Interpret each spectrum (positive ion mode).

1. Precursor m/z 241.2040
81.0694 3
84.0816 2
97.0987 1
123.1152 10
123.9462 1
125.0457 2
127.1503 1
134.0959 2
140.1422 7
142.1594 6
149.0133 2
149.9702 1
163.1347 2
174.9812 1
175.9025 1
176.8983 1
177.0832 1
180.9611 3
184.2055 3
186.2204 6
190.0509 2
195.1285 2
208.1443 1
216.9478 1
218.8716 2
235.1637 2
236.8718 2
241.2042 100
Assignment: Small ions: 142.1594 C9H20N+, 84.0816 C5H10N+. RT = 8.6 min

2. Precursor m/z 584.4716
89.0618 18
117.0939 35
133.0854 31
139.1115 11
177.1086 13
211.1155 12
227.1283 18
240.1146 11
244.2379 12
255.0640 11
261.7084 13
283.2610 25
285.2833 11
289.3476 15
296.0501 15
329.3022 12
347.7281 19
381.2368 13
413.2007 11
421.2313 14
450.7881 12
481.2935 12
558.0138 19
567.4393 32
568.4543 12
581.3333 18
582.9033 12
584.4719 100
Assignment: Best ion formula, uncertain: C30H66NO9+. RT = 8.6 min

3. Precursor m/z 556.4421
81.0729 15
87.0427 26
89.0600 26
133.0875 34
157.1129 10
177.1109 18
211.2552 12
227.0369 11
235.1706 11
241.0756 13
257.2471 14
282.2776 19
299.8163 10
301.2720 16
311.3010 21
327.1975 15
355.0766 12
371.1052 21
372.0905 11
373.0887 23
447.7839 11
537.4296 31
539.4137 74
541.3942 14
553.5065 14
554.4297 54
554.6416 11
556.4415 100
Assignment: Best ion formula, uncertain: C28H62NO9+. RT = 8.6 min

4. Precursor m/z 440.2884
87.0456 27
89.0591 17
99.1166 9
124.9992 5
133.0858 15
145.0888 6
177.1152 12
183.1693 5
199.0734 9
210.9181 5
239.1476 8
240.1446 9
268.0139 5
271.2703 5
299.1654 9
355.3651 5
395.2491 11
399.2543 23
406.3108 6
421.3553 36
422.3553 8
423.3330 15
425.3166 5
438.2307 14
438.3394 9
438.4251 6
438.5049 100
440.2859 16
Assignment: Small ions: 99.1166 C7H15+, 89.0591 C4H9O2+. RT = 8.7 min

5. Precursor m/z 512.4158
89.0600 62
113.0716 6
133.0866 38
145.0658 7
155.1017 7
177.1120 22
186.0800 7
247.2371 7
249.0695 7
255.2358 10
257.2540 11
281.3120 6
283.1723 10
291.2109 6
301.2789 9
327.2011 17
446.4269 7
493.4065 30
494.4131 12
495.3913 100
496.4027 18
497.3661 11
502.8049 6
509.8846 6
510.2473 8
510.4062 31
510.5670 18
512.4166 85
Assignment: Best ion formula, uncertain: C26H58NO8+. RT = 8.8 min.
Candidates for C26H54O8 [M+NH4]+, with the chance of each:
Dodecylheptaglycol, CCCCCCCCCCCCOCCOCCOCCOCCOCCOCCOCCO, p=0.20
something else, p=0.80
Peaks:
512.4166: C26H58NO8+ (precursor)
495.3913: C26H55O8+ loss of NH3
327.2011: C14H31O8+
177.1120: C8H17O4+
133.0866: C6H13O3+
89.0600: C4H9O2+

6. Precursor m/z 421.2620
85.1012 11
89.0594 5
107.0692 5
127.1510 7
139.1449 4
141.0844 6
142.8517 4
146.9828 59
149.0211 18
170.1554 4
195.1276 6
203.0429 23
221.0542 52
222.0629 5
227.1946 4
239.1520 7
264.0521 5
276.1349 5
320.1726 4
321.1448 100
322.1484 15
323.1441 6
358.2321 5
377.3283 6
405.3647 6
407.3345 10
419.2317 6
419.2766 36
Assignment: Small ions: 89.0594 C4H9O2+, 85.1012 C6H13+. RT = 8.8 min

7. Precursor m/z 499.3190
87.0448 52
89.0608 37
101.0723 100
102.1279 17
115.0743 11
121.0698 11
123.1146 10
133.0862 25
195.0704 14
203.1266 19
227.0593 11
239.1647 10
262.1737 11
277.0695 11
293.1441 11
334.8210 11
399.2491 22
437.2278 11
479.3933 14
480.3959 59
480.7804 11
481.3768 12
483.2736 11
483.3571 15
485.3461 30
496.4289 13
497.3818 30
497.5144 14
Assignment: Small ions: 133.0862 C6H13O3+, 102.1279 C6H16N+, 87.0448 C4H7O2+. RT = 8.8 min

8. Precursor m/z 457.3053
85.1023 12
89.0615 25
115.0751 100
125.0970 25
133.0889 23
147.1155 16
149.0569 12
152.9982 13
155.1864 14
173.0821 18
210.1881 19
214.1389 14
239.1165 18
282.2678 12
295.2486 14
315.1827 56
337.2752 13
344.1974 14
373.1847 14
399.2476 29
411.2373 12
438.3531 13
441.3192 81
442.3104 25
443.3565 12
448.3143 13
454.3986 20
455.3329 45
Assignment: Unknown. RT = 8.8 min

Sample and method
Instrument: maXis
Study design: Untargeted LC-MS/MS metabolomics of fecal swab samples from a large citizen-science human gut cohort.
Sample metadata: run type: blank
Data set: AmericanGut3K dataset
